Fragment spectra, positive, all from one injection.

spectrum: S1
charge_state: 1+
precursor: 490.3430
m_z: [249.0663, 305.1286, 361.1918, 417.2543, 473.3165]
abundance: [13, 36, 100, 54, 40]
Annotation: Ion formula probably C29H49NO3P+. Elutes at 7.3 min.
Fragment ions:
- m/z 249.0663 C13H14O3P+
- m/z 305.1286 C17H22O3P+
- m/z 361.1918 C21H30O3P+
- m/z 417.2543 C25H38O3P+
- m/z 473.3165 C29H46O3P+
Structure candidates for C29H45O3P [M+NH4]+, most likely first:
- bis(2,4-ditert-butylphenyl) methyl phosphite, COP(Oc1ccc(C(C)(C)C)cc1C(C)(C)C)Oc1ccc(C(C)(C)C)cc1C(C)(C)C (0.30)
- CC(C)(C)c1ccc(OP(C)(=O)Oc2ccc(C(C)(C)C)cc2C(C)(C)C)c(C(C)(C)C)c1 (0.11)
- not listed (0.59)

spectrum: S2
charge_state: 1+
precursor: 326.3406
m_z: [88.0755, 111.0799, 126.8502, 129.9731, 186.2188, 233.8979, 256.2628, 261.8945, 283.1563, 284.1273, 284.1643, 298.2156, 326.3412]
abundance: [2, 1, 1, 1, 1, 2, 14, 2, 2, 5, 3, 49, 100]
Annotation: The ion is C21H44NO+. Elutes at 7.2 min.

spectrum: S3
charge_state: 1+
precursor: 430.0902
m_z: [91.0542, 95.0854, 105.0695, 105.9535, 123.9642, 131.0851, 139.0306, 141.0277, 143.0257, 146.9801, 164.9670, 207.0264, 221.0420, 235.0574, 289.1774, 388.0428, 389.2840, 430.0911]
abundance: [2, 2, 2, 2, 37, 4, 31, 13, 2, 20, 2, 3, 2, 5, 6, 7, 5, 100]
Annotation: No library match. No confident formula. Neutral losses: C3H6 to 388.0428. Fragments with one fitting formula: 131.0851 C10H11+, 105.0695 C8H9+, 95.0854 C7H11+. Elutes at 7.1 min.

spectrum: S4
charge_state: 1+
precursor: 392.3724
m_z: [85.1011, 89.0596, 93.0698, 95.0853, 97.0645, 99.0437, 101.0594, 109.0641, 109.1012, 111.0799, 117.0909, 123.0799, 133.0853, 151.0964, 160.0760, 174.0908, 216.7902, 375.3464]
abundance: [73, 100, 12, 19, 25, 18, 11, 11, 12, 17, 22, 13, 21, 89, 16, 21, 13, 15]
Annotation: [M+NH4]+ of C22H46O4; a weak lead is 2-[2-(2-hexadecoxyethoxy)ethoxy]ethanol, CCCCCCCCCCCCCCCCOCCOCCOCCO or something close to it. Elutes at 7.1 min.
Fragment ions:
- m/z 85.1011 C6H13+
- m/z 93.0698 C7H9+
- m/z 95.0853 C7H11+
- m/z 97.0645 C6H9O+
- m/z 99.0437 C5H7O2+
- m/z 101.0594 C5H9O2+
- m/z 109.0641 C7H9O+
- m/z 109.1012 C8H13+
- m/z 111.0799 C7H11O+
- m/z 117.0909 C6H13O2+
- m/z 123.0799 C8H11O+
- m/z 151.0964 C6H15O4+
- m/z 375.3464 C22H47O4+
Structure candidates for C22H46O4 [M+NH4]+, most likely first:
- 2-[2-(2-hexadecoxyethoxy)ethoxy]ethanol, CCCCCCCCCCCCCCCCOCCOCCOCCO (0.41)
- not listed (0.59)

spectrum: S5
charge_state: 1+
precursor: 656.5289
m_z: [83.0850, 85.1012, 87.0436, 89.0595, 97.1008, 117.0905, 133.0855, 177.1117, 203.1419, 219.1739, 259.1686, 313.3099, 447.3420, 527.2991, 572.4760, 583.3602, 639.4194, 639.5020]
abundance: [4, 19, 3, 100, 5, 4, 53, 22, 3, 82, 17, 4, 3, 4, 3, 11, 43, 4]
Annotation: [M+NH4]+ of C34H70O10; a weak lead is CCCCCCCCCCCCCCCCOCCOCCOCCOCCOCCOCCOCCOCCOCCO or something close to it. Likely class: Organooxygen compounds. Elutes at 6.9 min.
Fragment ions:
- m/z 83.0850 C6H11+
- m/z 85.1012 C6H13+
- m/z 97.1008 C7H13+
- m/z 117.0905 C6H13O2+
- m/z 219.1739 C15H23O+
- m/z 259.1686 C17H23O2+
- m/z 639.5020 C34H71O10+
Structure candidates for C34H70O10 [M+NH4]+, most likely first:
- CCCCCCCCCCCCCCCCOCCOCCOCCOCCOCCOCCOCCOCCOCCO (0.60)
- not listed (0.40)

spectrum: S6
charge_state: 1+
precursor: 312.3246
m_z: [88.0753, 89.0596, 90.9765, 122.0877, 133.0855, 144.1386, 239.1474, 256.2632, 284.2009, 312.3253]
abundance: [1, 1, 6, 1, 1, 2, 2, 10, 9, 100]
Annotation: Ion formula probably C20H42NO+. This scan alone may not settle the call. Elutes at 7.0 min.

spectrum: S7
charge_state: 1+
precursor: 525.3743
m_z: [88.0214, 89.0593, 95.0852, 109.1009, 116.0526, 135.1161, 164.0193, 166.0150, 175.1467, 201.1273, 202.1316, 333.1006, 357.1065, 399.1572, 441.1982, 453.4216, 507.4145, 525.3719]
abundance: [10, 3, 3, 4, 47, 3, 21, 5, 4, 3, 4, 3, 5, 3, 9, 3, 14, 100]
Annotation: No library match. No confident formula. Fragments with one fitting formula: 135.1161 C10H15+, 109.1009 C8H13+, 95.0852 C7H11+, 89.0593 C4H9O2+. Elutes at 6.8 min.

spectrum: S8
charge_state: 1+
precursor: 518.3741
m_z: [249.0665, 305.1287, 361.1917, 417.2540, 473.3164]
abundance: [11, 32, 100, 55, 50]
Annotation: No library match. Formula candidates: C31H53NO3P+ (100% of fragment height). Neutral losses: C2H7N to 473.3164. Elutes at 7.3 min.

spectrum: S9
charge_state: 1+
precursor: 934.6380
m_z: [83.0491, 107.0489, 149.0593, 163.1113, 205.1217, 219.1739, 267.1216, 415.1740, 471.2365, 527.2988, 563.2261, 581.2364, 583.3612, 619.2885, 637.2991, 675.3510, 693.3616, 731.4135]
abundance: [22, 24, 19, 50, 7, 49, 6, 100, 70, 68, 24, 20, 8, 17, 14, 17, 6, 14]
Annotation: Likely CC(C)(C)c1cc(CCC(=O)OCC(CO)(COC(=O)CCc2cc(C(C)(C)C)c(O)c(C(C)(C)C)c2)COC(=O)CCc2cc(C(C)(C)C)c(O)c(C(C)(C)C)c2)cc(C(C)(C)C)c1O (C56H84O10, [M+NH4]+). Elutes at 7.5 min.
Fragment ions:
- m/z 83.0491 C5H7O+
- m/z 107.0489 C7H7O+ hydroxybenzyl
- m/z 149.0593 C9H9O2+
- m/z 163.1113 C11H15O+
- m/z 205.1217 C13H17O2+
- m/z 219.1739 C15H23O+ (*Cc1cc(C(C)(C)C)c(O)c(C(C)(C)C)c1)
- m/z 267.1216 C14H19O5+
- m/z 415.1740 C23H27O7+
- m/z 471.2365 C27H35O7+
- m/z 527.2988 C31H43O7+
- m/z 581.2364 C32H37O10+
- m/z 583.3612 C35H51O7+
- m/z 637.2991 C36H45O10+
- m/z 693.3616 C40H53O10+
Structure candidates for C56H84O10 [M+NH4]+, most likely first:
- CC(C)(C)c1cc(CCC(=O)OCC(CO)(COC(=O)CCc2cc(C(C)(C)C)c(O)c(C(C)(C)C)c2)COC(=O)CCc2cc(C(C)(C)C)c(O)c(C(C)(C)C)c2)cc(C(C)(C)C)c1O (0.75)
- not listed (0.25)

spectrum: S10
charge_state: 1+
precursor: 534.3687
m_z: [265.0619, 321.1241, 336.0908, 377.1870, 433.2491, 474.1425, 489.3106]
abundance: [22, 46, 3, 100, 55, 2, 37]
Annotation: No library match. Formula candidates: C31H53NO4P+ (85% of fragment height). Neutral losses: C2H7N to 489.3106. Elutes at 7.4 min.

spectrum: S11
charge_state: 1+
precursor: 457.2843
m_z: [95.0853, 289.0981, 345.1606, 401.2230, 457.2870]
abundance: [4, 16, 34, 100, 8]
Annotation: Likely formula C28H41O3P ([M+H]+, ion C28H42O3P+). Elutes at 7.0 min.
Fragment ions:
- m/z 289.0981 C16H18O3P+
- m/z 345.1606 C20H26O3P+
- m/z 401.2230 C24H34O3P+
- m/z 457.2870 C28H42O3P+ (precursor)
Structure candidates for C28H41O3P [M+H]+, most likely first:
- CC(C)(C)c1cc(C(C)(C)C)c2op(O)oc3c(C(C)(C)C)cc(C(C)(C)C)cc3c2c1 (0.27)
- not listed (0.73)

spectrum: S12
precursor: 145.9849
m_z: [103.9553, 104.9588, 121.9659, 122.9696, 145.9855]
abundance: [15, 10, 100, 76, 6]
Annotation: Reads as inorganic or metal-containing ion. Elutes at 7.4 min.

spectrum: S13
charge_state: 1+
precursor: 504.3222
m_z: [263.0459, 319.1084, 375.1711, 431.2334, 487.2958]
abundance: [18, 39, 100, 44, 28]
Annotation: [M+NH4]+ of C29H43O4P; best candidate, uncertain: CC(C)(C)c1cc2c(c(C(C)(C)C)c1)OP(=O)(O)Oc1c(cc(C(C)(C)C)cc1C(C)(C)C)C2. Elutes at 6.8 min.
Fragment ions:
- m/z 263.0459 C13H12O4P+
- m/z 319.1084 C17H20O4P+
- m/z 375.1711 C21H28O4P+
- m/z 431.2334 C25H36O4P+
- m/z 487.2958 C29H44O4P+
Structure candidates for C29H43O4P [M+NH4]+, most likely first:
- CC(C)(C)c1cc2c(c(C(C)(C)C)c1)OP(=O)(O)Oc1c(cc(C(C)(C)C)cc1C(C)(C)C)C2 (0.63)
- not listed (0.37)

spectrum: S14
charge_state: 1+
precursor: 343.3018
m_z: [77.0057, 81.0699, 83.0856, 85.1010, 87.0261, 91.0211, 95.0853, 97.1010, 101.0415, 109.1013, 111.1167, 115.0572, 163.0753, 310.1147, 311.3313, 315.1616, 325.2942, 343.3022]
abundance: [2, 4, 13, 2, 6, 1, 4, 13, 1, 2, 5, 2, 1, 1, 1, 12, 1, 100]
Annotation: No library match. No confident formula. Fragments with one fitting formula: 111.1167 C8H15+, 109.1013 C8H13+, 97.1010 C7H13+, 95.0853 C7H11+, 85.1010 C6H13+, 83.0856 C6H11+, 81.0699 C6H9+. Elutes at 7.2 min.

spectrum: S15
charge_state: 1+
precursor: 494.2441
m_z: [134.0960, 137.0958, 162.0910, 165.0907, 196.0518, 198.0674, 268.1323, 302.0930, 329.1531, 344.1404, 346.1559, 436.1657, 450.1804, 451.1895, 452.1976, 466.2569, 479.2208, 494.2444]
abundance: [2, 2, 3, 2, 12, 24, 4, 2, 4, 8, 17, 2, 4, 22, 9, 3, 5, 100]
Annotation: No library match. Formula candidates: C29H37NO4P+ (96% of fragment height). Neutral losses: C3H6 to 452.1976. Fragments with one fitting formula: 137.0958 C9H13O+, 134.0960 C9H12N+. Elutes at 6.9 min.

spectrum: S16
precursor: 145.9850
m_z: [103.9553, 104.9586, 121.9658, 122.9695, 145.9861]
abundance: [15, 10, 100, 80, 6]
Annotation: Reads as inorganic or metal-containing ion. Elutes at 7.1 min.

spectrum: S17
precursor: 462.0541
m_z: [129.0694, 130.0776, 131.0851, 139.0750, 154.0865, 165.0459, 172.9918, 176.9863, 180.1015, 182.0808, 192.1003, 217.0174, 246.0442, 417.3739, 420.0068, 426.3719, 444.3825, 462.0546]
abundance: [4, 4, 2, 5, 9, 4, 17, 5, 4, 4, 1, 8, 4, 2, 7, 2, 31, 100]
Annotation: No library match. No confident formula. Neutral losses: C3H6 to 420.0068. Fragments with one fitting formula: 154.0865 C8H12NO2+, 131.0851 C10H11+, 129.0694 C10H9+. Elutes at 7.3 min.

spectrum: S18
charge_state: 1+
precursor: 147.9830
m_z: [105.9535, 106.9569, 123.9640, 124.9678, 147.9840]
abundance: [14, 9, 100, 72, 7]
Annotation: Reads as inorganic or metal-containing ion. Elutes at 7.1 min.

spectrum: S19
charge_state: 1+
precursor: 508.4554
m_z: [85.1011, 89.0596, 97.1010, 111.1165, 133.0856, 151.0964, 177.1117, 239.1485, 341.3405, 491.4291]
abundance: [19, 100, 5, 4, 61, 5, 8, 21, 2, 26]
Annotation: [M+NH4]+ of C28H58O6; a weak lead is 2-[2-[2-[2-(2-octadecoxyethoxy)ethoxy]ethoxy]ethoxy]ethanol, CCCCCCCCCCCCCCCCCCOCCOCCOCCOCCOCCO or something close to it. Elutes at 7.5 min.
Fragment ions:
- m/z 85.1011 C6H13+
- m/z 97.1010 C7H13+
- m/z 111.1165 C8H15+
- m/z 151.0964 C6H15O4+
- m/z 239.1485 C10H23O6+
- m/z 491.4291 C28H59O6+
Structure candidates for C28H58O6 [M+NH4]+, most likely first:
- 2-[2-[2-[2-(2-octadecoxyethoxy)ethoxy]ethoxy]ethoxy]ethanol, CCCCCCCCCCCCCCCCCCOCCOCCOCCOCCOCCO (0.60)
- not listed (0.40)

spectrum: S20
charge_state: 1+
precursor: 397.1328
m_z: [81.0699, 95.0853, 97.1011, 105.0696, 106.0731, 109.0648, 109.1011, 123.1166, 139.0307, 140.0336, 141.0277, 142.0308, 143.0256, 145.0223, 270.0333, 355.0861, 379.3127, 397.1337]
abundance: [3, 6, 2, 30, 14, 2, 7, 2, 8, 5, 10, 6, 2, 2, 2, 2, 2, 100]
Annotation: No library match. No confident formula. Fragments with one fitting formula: 140.0336 C6H6NO3+, 123.1166 C9H15+, 109.1011 C8H13+, 109.0648 C7H9O+, 105.0696 C8H9+, 97.1011 C7H13+, 95.0853 C7H11+, 81.0699 C6H9+. Elutes at 6.8 min.

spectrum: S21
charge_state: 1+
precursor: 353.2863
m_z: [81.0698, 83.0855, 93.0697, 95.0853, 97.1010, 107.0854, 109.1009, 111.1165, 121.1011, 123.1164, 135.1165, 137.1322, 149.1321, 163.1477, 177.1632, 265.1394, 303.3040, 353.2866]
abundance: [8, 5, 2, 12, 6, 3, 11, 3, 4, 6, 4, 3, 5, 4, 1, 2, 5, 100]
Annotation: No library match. Formula candidates: C22H41OS+ (96% of fragment height). Fragments with one fitting formula: 163.1477 C12H19+, 149.1321 C11H17+, 137.1322 C10H17+, 135.1165 C10H15+, 123.1164 C9H15+, 121.1011 C9H13+, 111.1165 C8H15+, 109.1009 C8H13+, 107.0854 C8H11+, 97.1010 C7H13+, 95.0853 C7H11+, 93.0697 C7H9+, 83.0855 C6H11+, 81.0698 C6H9+. Elutes at 6.9 min.

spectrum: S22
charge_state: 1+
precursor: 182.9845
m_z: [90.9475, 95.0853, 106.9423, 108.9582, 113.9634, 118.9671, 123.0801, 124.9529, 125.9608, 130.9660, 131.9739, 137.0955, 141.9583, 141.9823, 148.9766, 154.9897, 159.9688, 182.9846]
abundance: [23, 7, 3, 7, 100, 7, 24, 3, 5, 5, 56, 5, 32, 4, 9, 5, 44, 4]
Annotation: Reads as inorganic or metal-containing ion. Elutes at 7.0 min.

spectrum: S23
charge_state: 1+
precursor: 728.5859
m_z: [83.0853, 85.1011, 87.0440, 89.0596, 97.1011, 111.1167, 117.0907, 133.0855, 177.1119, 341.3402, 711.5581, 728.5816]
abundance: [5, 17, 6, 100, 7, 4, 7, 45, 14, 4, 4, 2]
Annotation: [M+NH4]+ of C38H78O11; a weak lead is CCCCCCCCCCCCCCCCCCOCCOCCOCCOCCOCCOCCOCCOCCOCCOCCO or something close to it. Elutes at 7.4 min.
Fragment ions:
- m/z 83.0853 C6H11+
- m/z 85.1011 C6H13+
- m/z 87.0440 C4H7O2+
- m/z 97.1011 C7H13+
- m/z 111.1167 C8H15+
- m/z 117.0907 C6H13O2+
- m/z 341.3402 C22H45O2+
- m/z 711.5581 C38H79O11+
- m/z 728.5816 C38H82NO11+ (precursor)
Structure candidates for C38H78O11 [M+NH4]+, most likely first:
- CCCCCCCCCCCCCCCCCCOCCOCCOCCOCCOCCOCCOCCOCCOCCOCCO (0.53)
- not listed (0.47)

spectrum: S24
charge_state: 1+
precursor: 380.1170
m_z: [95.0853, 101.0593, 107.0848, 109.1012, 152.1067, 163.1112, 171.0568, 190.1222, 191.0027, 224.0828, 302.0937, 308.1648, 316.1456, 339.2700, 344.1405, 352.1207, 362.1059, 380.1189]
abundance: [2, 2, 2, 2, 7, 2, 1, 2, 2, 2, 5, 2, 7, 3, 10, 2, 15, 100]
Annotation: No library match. Formula candidates: C20H24Cl2NO2+ (82% of fragment height). The first would be C20H23Cl2NO2 as [M+H]+. If C20H24Cl2NO2+: fragment formulas: 362.1059 C20H22Cl2NO+, 352.1207 C19H24Cl2NO+, 344.1405 C20H23ClNO2+, 316.1456 C19H23ClNO+, 302.0937 C17H17ClNO2+, 224.0828 C12H15ClNO+, 191.0027 C8H9Cl2O+, 190.1222 C12H16NO+, 171.0568 C9H12ClO+, 163.1112 C11H15O+, 152.1067 C9H14NO+, 109.1012 C8H13+, 107.0848 C8H11+, 101.0593 C5H9O2+, 95.0853 C7H11+. Neutral losses: H2O to 362.1059, HCl to 344.1405. Elutes at 6.9 min.

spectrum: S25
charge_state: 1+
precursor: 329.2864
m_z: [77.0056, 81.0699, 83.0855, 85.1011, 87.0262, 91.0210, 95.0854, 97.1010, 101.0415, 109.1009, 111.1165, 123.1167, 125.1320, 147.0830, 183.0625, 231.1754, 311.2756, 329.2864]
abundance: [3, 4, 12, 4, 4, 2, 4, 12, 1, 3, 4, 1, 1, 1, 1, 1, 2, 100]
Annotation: Likely formula C20H40OS ([M+H]+, ion C20H41OS+). Elutes at 6.9 min.
Fragment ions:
- m/z 77.0056 C2H5OS+
- m/z 81.0699 C6H9+
- m/z 83.0855 C6H11+
- m/z 85.1011 C6H13+
- m/z 87.0262 C4H7S+
- m/z 91.0210 C3H7OS+
- m/z 95.0854 C7H11+
- m/z 97.1010 C7H13+
- m/z 101.0415 C5H9S+
- m/z 109.1009 C8H13+
- m/z 111.1165 C8H15+
- m/z 123.1167 C9H15+
- m/z 125.1320 C9H17+
- m/z 147.0830 C7H15OS+
- m/z 311.2756 C20H39S+
- m/z 329.2864 C20H41OS+ (precursor)

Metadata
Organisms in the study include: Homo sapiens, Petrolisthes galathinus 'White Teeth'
MS platform: Q Exactive
This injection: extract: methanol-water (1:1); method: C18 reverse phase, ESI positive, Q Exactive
Data set: phase2 1000 teeth
Tags: Teeth, Stains
